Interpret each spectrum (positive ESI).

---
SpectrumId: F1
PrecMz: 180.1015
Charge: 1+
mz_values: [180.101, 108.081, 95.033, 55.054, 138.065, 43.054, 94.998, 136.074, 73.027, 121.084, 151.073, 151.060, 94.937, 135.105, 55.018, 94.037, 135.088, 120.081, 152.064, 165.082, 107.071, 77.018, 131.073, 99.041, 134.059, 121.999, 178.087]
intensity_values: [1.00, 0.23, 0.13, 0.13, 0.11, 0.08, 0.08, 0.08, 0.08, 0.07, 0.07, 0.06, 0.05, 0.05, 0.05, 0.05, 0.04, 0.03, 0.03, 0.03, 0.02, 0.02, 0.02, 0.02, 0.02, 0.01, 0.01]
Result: Likely formula C10H13NO2 ([M+H]+, ion C10H14NO2+).

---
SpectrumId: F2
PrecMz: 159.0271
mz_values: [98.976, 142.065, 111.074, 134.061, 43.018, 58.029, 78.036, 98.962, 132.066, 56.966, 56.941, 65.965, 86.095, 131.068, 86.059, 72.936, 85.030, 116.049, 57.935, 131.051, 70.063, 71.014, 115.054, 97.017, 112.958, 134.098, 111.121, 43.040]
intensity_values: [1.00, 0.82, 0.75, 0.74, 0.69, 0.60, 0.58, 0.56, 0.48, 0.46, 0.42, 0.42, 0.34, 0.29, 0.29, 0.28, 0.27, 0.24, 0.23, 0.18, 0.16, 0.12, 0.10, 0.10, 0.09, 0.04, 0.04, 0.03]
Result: Low-mass fragments fit 43.018 C2H3O+.

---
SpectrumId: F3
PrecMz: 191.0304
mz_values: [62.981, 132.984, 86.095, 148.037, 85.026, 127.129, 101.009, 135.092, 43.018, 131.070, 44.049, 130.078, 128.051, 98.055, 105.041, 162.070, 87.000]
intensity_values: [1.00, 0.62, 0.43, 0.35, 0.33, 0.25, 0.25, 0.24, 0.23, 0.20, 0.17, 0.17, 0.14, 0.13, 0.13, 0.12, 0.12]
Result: Low-mass fragments fit 43.018 C2H3O+.

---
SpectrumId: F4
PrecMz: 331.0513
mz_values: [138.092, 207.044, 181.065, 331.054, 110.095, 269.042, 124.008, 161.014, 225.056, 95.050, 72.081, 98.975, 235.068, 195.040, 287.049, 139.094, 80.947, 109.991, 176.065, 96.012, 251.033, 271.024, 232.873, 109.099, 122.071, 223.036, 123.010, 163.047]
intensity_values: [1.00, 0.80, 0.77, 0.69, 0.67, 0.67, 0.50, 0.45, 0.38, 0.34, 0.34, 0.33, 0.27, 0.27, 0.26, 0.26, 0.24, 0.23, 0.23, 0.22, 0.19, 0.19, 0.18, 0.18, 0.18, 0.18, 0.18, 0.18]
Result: Low-mass fragments fit 122.071 C6H8N3+, 72.081 C4H10N+.

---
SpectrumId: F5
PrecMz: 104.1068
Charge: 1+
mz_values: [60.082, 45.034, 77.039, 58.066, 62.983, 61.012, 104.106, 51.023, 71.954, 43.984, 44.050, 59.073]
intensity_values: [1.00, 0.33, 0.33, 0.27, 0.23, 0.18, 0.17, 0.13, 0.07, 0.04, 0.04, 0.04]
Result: [M]+ of C5H14NO, probably Choline, C[N+](C)(C)CCO. Likely class: Organonitrogen compounds. This scan alone may not settle the call. Estimated probability 0.80.
Possible structures for C5H14NO [M]+ (probability): 0.80 Choline, C[N+](C)(C)CCO; 0.20 none of these
Peak formulas, by exact mass: 104.106 = C5H14NO+ precursor; 60.082 = C3H10N+ protonated trimethylamine; 45.034 = C2H5O+ (loss of C3H9N); 44.050 = C2H6N+ (loss of C3H8O)

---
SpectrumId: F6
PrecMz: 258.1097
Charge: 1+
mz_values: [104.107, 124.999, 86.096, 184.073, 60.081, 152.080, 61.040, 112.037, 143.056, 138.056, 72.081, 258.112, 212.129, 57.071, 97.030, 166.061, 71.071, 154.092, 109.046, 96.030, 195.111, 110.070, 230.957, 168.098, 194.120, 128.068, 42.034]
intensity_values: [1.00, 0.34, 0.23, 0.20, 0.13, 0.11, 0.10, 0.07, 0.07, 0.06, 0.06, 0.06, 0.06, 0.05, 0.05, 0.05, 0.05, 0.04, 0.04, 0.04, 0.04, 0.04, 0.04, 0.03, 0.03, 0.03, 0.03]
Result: The ion is C8H21NO6P+. Likely class: Glycerophospholipids. This scan alone may not settle the call. Estimated probability 0.98.
Peak formulas, by exact mass: 258.112 = C8H21NO6P+ precursor; 184.073 = C5H15NO4P+ (loss of C3H6O2); 166.061 = C5H13NO3P+ (loss of C3H8O3); 124.999 = C2H6O4P+ (loss of C6H15NO2); 104.107 = C5H14NO+ (loss of C3H7O5P); 86.096 = C5H12N+ (loss of C3H9O6P); 72.081 = C4H10N+ (loss of C4H11O6P); 60.081 = C3H10N+ (loss of C5H11O6P)

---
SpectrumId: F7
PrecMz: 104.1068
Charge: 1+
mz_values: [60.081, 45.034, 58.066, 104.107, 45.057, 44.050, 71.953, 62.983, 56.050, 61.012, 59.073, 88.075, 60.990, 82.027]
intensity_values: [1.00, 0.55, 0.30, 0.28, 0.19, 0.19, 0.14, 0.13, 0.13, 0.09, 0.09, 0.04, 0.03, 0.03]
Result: Tentative composition C5H14NO+. Possibly formed in the source. Estimated probability 0.88.
Peak formulas, by exact mass: 104.107 = C5H14NO+ precursor; 88.075 = C4H10NO+ (loss of CH4); 60.081 = C3H10N+ (loss of C2H4O); 58.066 = C3H8N+ (loss of C2H6O); 56.050 = C3H6N+ (loss of C2H8O); 45.034 = C2H5O+ (loss of C3H9N); 44.050 = C2H6N+ (loss of C3H8O)

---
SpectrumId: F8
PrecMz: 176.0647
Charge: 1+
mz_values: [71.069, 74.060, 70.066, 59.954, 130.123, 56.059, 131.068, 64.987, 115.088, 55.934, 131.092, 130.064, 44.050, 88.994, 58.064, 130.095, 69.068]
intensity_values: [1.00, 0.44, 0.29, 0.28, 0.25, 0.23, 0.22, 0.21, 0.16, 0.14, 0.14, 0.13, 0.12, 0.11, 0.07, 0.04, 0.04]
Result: Low-mass fragments fit 74.060 C3H8NO+.

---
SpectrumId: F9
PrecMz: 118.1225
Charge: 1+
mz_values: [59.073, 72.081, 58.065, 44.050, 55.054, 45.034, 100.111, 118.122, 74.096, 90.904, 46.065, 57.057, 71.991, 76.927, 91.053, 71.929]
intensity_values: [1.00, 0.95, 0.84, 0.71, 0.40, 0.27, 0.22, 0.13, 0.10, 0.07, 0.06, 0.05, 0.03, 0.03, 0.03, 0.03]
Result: [M+H]+ of C6H15NO, probably N,N-Diethylethanolamine, CCN(CC)CCO. Likely class: Organonitrogen compounds. Estimated probability 0.79.
Possible structures for C6H15NO [M+H]+ (probability): 0.79 N,N-Diethylethanolamine, CCN(CC)CCO; 0.21 none of these
Peak formulas, by exact mass: 118.122 = C6H16NO+ precursor; 100.111 = C6H14N+ (loss of H2O); 74.096 = C4H12N+ (loss of C2H4O); 72.081 = C4H10N+ (loss of C2H6O); 58.065 = C3H8N+ (loss of C3H8O); 55.054 = C4H7+ (loss of C2H9NO); 46.065 = C2H8N+ (loss of C4H8O); 45.034 = C2H5O+ (loss of C4H11N); 44.050 = C2H6N+ (loss of C4H10O)

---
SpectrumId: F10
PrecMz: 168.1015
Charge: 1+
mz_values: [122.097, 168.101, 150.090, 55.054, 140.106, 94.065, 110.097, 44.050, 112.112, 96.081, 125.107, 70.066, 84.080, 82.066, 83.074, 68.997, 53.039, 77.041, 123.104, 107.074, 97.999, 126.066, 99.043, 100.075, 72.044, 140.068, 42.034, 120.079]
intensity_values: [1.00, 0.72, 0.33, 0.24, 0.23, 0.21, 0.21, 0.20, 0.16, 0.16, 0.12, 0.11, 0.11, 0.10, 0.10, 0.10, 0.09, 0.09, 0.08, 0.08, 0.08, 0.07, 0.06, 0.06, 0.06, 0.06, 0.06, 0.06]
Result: Likely formula C9H13NO2 ([M+H]+, ion C9H14NO2+). Estimated probability 0.72.
Peak formulas, by exact mass: 168.101 = C9H14NO2+ precursor; 150.090 = C9H12NO+ (loss of H2O); 140.106 = C8H14NO+ (loss of CO); 122.097 = C8H12N+ (loss of CH2O2); 112.112 = C7H14N+ (loss of C2O2); 110.097 = C7H12N+ (loss of C2H2O2); 100.075 = C5H10NO+ (loss of C4H4O); 99.043 = C5H7O2+ (loss of C4H7N); 96.081 = C6H10N+ (loss of C3H4O2); 94.065 = C6H8N+ (loss of C3H6O2); 84.080 = C5H10N+ (loss of C4H4O2); 82.066 = C5H8N+ (loss of C4H6O2); 72.044 = C3H6NO+ (loss of C6H8O); 68.997 = C3HO2+ (loss of C6H13N); 55.054 = C4H7+ (loss of C5H7NO2); 53.039 = C4H5+ (loss of C5H9NO2); 44.050 = C2H6N+ (loss of C7H8O2); 42.034 = C2H4N+ (loss of C7H10O2)

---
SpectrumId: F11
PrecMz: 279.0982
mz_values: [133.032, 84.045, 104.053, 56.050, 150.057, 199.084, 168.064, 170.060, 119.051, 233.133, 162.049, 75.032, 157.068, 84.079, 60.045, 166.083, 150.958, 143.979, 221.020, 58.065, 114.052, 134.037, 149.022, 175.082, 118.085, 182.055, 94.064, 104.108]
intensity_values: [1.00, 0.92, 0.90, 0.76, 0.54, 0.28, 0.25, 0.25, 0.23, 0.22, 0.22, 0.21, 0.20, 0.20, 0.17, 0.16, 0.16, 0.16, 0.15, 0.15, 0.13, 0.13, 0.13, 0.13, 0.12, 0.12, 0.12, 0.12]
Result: Low-mass fragments fit 84.045 C4H6NO+, 58.065 C3H8N+, 56.050 C3H6N+. Possible markers: 84.045 (glutamate or glutamine fragment).

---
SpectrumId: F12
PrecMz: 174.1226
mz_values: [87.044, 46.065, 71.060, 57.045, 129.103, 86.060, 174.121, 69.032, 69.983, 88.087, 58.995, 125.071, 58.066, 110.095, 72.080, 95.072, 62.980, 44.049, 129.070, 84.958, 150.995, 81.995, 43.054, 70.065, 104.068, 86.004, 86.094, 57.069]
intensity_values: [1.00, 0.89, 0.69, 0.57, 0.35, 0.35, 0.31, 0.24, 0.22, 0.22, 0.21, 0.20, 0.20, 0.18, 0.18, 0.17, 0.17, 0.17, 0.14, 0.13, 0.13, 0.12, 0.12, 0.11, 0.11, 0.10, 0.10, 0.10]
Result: Low-mass fragments fit 129.103 C6H13N2O+, 88.087 C3H10N3+, 87.044 C4H7O2+, 86.060 C4H8NO+, 71.060 C3H7N2+, 70.065 C4H8N+, 58.066 C3H8N+, 57.045 C2H5N2+, 46.065 C2H8N+, 44.049 C2H6N+, 43.054 C3H7+.

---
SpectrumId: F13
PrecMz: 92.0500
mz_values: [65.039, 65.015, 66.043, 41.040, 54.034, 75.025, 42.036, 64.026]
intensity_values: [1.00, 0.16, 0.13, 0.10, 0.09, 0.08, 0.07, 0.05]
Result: Precursor loses HCN to 65.039.

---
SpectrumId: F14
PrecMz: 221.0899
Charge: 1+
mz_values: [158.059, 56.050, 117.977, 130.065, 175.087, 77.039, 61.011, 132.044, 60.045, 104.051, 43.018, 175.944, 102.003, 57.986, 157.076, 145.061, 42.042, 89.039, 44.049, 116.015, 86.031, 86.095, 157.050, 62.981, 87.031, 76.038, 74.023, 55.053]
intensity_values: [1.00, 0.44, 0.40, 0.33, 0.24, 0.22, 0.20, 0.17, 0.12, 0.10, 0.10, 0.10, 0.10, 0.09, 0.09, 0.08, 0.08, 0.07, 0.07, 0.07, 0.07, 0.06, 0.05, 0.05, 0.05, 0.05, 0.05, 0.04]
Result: Low-mass fragments fit 130.065 C9H8N+, 77.039 C6H5+, 60.045 C2H6NO+, 56.050 C3H6N+, 44.049 C2H6N+, 43.018 C2H3O+. Possible markers: 130.065 (indole methylene).

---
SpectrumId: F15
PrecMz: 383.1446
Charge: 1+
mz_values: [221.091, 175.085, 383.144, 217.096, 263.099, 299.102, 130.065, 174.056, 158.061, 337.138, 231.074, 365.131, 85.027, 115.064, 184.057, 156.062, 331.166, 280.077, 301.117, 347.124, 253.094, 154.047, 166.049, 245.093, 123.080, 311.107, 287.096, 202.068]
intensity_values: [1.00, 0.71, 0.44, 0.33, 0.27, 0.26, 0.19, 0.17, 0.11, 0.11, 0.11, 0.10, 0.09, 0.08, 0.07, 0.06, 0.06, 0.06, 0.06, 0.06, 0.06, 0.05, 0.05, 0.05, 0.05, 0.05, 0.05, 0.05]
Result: Likely formula C17H22N2O8 ([M+H]+, ion C17H23N2O8+).

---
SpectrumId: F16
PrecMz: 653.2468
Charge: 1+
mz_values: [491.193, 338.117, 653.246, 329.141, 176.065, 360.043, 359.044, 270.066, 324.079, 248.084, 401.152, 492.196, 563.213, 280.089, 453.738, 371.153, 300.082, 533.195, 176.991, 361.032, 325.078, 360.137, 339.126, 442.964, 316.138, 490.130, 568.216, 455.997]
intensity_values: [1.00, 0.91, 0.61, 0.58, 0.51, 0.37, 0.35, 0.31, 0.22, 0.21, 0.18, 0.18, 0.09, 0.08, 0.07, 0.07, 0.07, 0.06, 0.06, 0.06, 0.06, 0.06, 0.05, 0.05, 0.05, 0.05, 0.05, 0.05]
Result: Precursor loses C6H10O5 to 491.193, C12H20O10 to 329.141.

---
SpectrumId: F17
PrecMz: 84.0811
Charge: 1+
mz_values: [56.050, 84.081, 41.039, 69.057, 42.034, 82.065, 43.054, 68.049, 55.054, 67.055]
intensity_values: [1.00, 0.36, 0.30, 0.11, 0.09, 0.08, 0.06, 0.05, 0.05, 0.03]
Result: Likely formula C5H9N ([M+H]+, ion C5H10N+). Estimated probability 0.78.
Peak formulas, by exact mass: 84.081 = C5H10N+ precursor; 68.049 = C4H6N+ (loss of CH4); 56.050 = C3H6N+ (loss of C2H4); 55.054 = C4H7+ (loss of CH3N); 43.054 = C3H7+ (loss of C2H3N); 42.034 = C2H4N+ (loss of C3H6); 41.039 = C3H5+ (loss of C2H5N)

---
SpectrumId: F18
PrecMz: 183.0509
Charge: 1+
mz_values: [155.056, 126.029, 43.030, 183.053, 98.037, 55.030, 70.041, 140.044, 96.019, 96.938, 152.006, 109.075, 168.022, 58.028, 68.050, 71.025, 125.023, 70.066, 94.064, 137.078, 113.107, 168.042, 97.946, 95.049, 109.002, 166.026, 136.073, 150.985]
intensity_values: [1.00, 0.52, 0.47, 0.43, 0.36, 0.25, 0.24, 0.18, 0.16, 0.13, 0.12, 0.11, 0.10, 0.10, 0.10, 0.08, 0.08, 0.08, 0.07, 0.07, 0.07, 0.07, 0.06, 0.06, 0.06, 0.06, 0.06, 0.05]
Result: Tentative composition C6H7N4O3+. The call may need more than this one scan. Estimated probability 0.80.
Possible structures for C6H6N4O3 [M+H]+ (probability): 0.45 1-methyluric acid, Cn1c(=O)[nH]c2[nH]c(=O)[nH]c2c1=O; 0.12 CN1C(=O)NC(=N)C(=NC=O)C1=O; 0.43 none of these
Peak formulas, by exact mass: 183.053 = C6H7N4O3+ precursor; 155.056 = C5H7N4O2+ (loss of CO); 126.029 = C4H4N3O2+ (loss of C2H3NO); 96.019 = C3H2N3O+ (loss of C3H5NO2); 68.050 = C4H6N+ (loss of C2HN3O3); 58.028 = C2H4NO+ (loss of C4H3N3O2); 55.030 = C2H3N2+ (loss of C4H4N2O3)

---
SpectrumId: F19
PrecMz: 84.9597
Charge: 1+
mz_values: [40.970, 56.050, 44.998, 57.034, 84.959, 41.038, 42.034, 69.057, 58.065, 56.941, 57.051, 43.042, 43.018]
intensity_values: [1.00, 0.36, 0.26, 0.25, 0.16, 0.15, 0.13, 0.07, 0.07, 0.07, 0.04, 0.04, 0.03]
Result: Precursor loses CO2 to 40.970.

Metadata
Organism: Homo sapiens
Instrument: 6545 Q-TOF LC/MS
Dataset: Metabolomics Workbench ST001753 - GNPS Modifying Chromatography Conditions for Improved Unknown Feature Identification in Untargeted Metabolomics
